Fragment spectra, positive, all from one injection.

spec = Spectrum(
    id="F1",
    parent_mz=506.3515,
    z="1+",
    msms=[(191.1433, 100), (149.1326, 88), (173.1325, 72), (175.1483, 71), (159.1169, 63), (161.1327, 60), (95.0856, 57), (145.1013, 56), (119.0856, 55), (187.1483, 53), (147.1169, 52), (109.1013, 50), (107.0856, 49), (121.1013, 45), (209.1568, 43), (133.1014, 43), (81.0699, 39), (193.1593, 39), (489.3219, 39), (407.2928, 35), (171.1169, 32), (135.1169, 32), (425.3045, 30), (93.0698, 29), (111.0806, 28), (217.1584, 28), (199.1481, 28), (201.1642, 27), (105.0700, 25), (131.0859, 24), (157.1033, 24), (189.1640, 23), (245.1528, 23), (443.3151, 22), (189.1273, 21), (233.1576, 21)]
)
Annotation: By mass alone: 173.1325 C13H17+, 171.1169 C13H15+, 161.1327 C12H17+, 159.1169 C12H15+, 149.1326 C11H17+, 147.1169 C11H15+, 145.1013 C11H13+, 135.1169 C10H15+, 133.1014 C10H13+, 131.0859 C10H11+, 121.1013 C9H13+, 119.0856 C9H11+, 109.1013 C8H13+, 107.0856 C8H11+, 105.0700 C8H9+, 95.0856 C7H11+, 93.0698 C7H9+, 81.0699 C6H9+. Ranked ion formulas (unconfirmed): C29H48NO6+ (score 0.17, explains 96%). Elutes at 244 s.

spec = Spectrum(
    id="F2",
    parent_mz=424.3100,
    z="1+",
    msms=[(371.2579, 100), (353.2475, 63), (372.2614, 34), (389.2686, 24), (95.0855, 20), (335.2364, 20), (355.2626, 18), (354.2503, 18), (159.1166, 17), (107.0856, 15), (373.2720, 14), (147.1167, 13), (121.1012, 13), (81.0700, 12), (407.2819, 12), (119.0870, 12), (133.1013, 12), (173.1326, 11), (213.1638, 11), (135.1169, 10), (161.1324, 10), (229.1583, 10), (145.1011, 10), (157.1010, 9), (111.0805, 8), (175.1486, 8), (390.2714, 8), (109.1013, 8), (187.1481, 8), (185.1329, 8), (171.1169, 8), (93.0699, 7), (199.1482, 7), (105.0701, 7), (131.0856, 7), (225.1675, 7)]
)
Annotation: [M+NH4]+ of C24H38O5; probably 3-alpha-7-beta-12-keto, CC(CCC(=O)O)C1CCC2C3C(O)CC4CC(O)CCC4(C)C3CC(=O)C12C or a near isomer. Elutes at 246 s.
Peak assignments: 407.2819 C24H39O5+; 389.2686 C24H37O4+; 371.2579 C24H35O3+; 353.2475 C24H33O2+; 335.2364 C24H31O+; 229.1583 C16H21O+; 213.1638 C16H21+; 199.1482 C15H19+; 187.1481 C14H19+; 185.1329 C14H17+; 175.1486 C13H19+; 173.1326 C13H17+; 171.1169 C13H15+; 161.1324 C12H17+; 159.1166 C12H15+; 157.1010 C12H13+; 147.1167 C11H15+; 145.1011 C11H13+; 135.1169 C10H15+; 133.1013 C10H13+; 131.0856 C10H11+; 121.1012 C9H13+; 119.0870 C9H11+; 111.0805 C7H11O+; 109.1013 C8H13+; 107.0856 C8H11+; 105.0701 C8H9+; 95.0855 C7H11+; 93.0699 C7H9+; 81.0700 C6H9+
Possible structures for C24H38O5 [M+NH4]+ (probability): 45% 3-alpha-7-beta-12-keto, CC(CCC(=O)O)C1CCC2C3C(O)CC4CC(O)CCC4(C)C3CC(=O)C12C; 5% CC(CCC(=O)O)C1CCC2C3C(=O)C(O)C4CC(O)CCC4(C)C3CCC12C; 4% 3alpha,12beta-Dihydroxy-11-oxo-5beta-cholan-24-oic Acid, CC(CCC(=O)O)C1CCC2C3CCC4CC(O)CCC4(C)C3C(=O)C(O)C12C; 3% CC(CCC(=O)O)C1CCC2C3OC(=O)CC4CC(O)CCC4(C)C3CCC12C; 3% CC(CCC(=O)O)C1CC(=O)C2C3CCC4CC(O)CCC4(C)C3CC(O)C12C; 40% not listed

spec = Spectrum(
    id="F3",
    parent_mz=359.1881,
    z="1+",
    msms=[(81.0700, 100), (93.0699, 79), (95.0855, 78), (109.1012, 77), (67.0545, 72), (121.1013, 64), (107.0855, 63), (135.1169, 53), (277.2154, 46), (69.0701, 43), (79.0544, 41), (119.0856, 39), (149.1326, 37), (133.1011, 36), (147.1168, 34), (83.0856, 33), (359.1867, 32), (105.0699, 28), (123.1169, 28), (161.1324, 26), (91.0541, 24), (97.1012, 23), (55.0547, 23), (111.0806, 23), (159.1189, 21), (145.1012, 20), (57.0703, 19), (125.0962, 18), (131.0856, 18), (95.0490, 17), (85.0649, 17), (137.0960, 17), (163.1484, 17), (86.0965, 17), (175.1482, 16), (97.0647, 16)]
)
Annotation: By mass alone: 163.1484 C12H19+, 149.1326 C11H17+, 147.1168 C11H15+, 145.1012 C11H13+, 135.1169 C10H15+, 133.1011 C10H13+, 131.0856 C10H11+, 123.1169 C9H15+, 121.1013 C9H13+, 119.0856 C9H11+, 109.1012 C8H13+, 107.0855 C8H11+, 105.0699 C8H9+, 97.1012 C7H13+, 95.0855 C7H11+, 93.0699 C7H9+, 91.0541 C7H7+, 86.0965 C5H12N+, 83.0856 C6H11+, 81.0700 C6H9+, 79.0544 C6H7+, 69.0701 C5H9+, 67.0545 C5H7+, 57.0703 C4H9+, 55.0547 C4H7+. Elutes at 247 s.

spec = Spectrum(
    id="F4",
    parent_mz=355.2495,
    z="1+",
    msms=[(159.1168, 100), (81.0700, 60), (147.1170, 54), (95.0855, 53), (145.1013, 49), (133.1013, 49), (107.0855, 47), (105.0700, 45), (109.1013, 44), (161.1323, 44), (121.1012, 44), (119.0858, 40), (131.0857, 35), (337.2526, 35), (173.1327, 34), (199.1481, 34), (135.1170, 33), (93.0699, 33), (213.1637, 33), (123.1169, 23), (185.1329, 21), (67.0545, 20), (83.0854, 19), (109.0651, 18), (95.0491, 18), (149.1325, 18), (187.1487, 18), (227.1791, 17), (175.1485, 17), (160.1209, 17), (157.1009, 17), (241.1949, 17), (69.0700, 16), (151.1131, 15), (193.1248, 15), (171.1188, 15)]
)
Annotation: By mass alone: 151.1131 C10H15O+, 149.1325 C11H17+, 147.1170 C11H15+, 145.1013 C11H13+, 135.1170 C10H15+, 133.1013 C10H13+, 131.0857 C10H11+, 123.1169 C9H15+, 121.1012 C9H13+, 119.0858 C9H11+, 109.1013 C8H13+, 107.0855 C8H11+, 105.0700 C8H9+, 95.0855 C7H11+, 93.0699 C7H9+, 83.0854 C6H11+, 81.0700 C6H9+, 69.0700 C5H9+, 67.0545 C5H7+. Ranked ion formulas (unconfirmed): C21H31N4O+ (score 0.11, explains 96%). Elutes at 247 s.

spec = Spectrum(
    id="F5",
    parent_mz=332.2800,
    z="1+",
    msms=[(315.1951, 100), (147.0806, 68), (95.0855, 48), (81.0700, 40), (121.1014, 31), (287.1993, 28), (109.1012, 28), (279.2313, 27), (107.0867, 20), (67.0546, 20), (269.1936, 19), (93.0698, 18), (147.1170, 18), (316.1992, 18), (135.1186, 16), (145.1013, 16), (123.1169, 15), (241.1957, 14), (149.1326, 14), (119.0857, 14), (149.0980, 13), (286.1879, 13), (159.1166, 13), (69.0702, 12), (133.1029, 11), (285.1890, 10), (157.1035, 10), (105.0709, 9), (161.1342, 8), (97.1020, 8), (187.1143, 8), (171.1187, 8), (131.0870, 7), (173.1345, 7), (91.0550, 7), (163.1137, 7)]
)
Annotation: Best ion formula, uncertain: C18H38NO4+. Elutes at 249 s.
Peak assignments: 279.2313 C18H31O2+; 159.1166 C12H15+; 149.1326 C11H17+; 147.1170 C11H15+; 147.0806 C10H11O+; 145.1013 C11H13+; 131.0870 C10H11+; 123.1169 C9H15+; 121.1014 C9H13+; 119.0857 C9H11+; 109.1012 C8H13+; 107.0867 C8H11+; 105.0709 C8H9+; 97.1020 C7H13+; 95.0855 C7H11+; 93.0698 C7H9+; 91.0550 C7H7+; 81.0700 C6H9+; 69.0702 C5H9+; 67.0546 C5H7+

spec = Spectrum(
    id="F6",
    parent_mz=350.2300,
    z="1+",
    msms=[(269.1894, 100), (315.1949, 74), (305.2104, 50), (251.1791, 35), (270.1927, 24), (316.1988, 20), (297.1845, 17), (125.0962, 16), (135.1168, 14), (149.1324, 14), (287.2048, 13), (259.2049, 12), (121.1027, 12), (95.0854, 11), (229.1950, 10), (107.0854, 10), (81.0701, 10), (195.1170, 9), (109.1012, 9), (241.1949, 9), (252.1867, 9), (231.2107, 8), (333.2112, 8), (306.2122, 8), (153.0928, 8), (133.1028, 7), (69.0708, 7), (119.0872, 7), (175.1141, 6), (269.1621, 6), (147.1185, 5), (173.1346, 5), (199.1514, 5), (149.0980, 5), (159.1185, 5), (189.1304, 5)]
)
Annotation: [M+NH4]+ of C20H28O4; a weak lead is CC(C)(O)c1ccc2c(c1)C(O)CC1C(C)(C(=O)O)CCCC21C or something close to it. Elutes at 245 s.
Peak assignments: 315.1949 C20H27O3+; 305.2104 C19H29O3+; 297.1845 C20H25O2+; 269.1894 C19H25O+; 259.2049 C18H27O+; 251.1791 C19H23+; 241.1949 C18H25+; 231.2107 C17H27+; 229.1950 C17H25+; 149.1324 C11H17+; 135.1168 C10H15+; 125.0962 C8H13O+; 109.1012 C8H13+; 107.0854 C8H11+; 95.0854 C7H11+; 81.0701 C6H9+; 69.0708 C5H9+
Possible structures for C20H28O4 [M+NH4]+ (probability): 27% CC(C)(O)c1ccc2c(c1)C(O)CC1C(C)(C(=O)O)CCCC21C; 12% CC(CO)c1ccc2c(c1)C(O)CC1C(C)(C(=O)O)CCCC21C; 5% 1beta,7beta-Dihydroxydehydroabietic acid, CC(C)c1ccc2c(c1)C(O)CC1C(C)(C(=O)O)CCC(O)C21C; 3% CC(C)(O)c1ccc2c(c1)CCC1C(C)(C(=O)O)CCC(O)C21C; 3% CC(O)(CO)c1ccc2c(c1)CCC1C(C)(C(=O)O)CCCC21C; 50% not listed

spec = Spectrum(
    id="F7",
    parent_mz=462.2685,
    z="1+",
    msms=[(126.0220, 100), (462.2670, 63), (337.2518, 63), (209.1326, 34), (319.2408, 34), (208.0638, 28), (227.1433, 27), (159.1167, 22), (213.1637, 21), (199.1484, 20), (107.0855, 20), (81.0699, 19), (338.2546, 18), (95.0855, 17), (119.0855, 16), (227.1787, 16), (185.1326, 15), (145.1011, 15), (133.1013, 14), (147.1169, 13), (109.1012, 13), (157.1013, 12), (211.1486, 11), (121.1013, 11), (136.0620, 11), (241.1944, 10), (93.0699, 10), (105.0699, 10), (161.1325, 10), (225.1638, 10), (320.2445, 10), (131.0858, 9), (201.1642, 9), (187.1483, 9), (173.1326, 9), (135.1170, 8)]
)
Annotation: Best ion formula, uncertain: C26H40NO4S+. Elutes at 243 s.
Peak assignments: 462.2670 C26H40NO4S+ precursor; 337.2518 C24H33O+; 319.2408 C24H31+; 241.1944 C18H25+; 227.1787 C17H23+; 227.1433 C16H19O+; 225.1638 C17H21+; 213.1637 C16H21+; 211.1486 C16H19+; 209.1326 C16H17+; 208.0638 C7H14NO4S+; 201.1642 C15H21+; 199.1484 C15H19+; 187.1483 C14H19+; 185.1326 C14H17+; 173.1326 C13H17+; 161.1325 C12H17+; 159.1167 C12H15+; 157.1013 C12H13+; 147.1169 C11H15+; 145.1011 C11H13+; 135.1170 C10H15+; 133.1013 C10H13+; 131.0858 C10H11+; 126.0220 C2H8NO3S+; 121.1013 C9H13+; 119.0855 C9H11+; 109.1012 C8H13+; 107.0855 C8H11+; 105.0699 C8H9+; 95.0855 C7H11+; 93.0699 C7H9+; 81.0699 C6H9+

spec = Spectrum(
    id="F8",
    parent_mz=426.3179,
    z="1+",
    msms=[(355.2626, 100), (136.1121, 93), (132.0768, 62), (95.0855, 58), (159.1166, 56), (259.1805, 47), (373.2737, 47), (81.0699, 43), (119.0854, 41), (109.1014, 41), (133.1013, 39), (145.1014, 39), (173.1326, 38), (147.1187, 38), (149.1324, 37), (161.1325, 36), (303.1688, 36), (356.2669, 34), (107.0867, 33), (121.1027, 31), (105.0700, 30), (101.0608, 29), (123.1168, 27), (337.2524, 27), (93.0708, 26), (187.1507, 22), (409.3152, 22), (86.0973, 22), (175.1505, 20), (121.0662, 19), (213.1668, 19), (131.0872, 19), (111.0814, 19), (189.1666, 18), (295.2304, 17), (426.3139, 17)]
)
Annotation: Composition C24H44NO5+; not identified further. A better scan would help confirm this. Elutes at 242 s.
Peak assignments: 373.2737 C24H37O3+; 355.2626 C24H35O2+; 337.2524 C24H33O+; 173.1326 C13H17+; 161.1325 C12H17+; 159.1166 C12H15+; 149.1324 C11H17+; 145.1014 C11H13+; 133.1013 C10H13+; 123.1168 C9H15+; 121.1027 C9H13+; 121.0662 C8H9O+; 119.0854 C9H11+; 111.0814 C7H11O+; 109.1014 C8H13+; 107.0867 C8H11+; 105.0700 C8H9+; 101.0608 C5H9O2+; 95.0855 C7H11+; 93.0708 C7H9+; 81.0699 C6H9+

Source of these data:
Organism or sample type: Mus musculus
Acquired on: Q Exactive
Health: healthy
Treatment: air (control)
Time: age 10 weeks
Medium: high-fat diet
Method: RPLC positive mode Q Exactive
Material: feces
Genotype: Ldlr knockout
Title: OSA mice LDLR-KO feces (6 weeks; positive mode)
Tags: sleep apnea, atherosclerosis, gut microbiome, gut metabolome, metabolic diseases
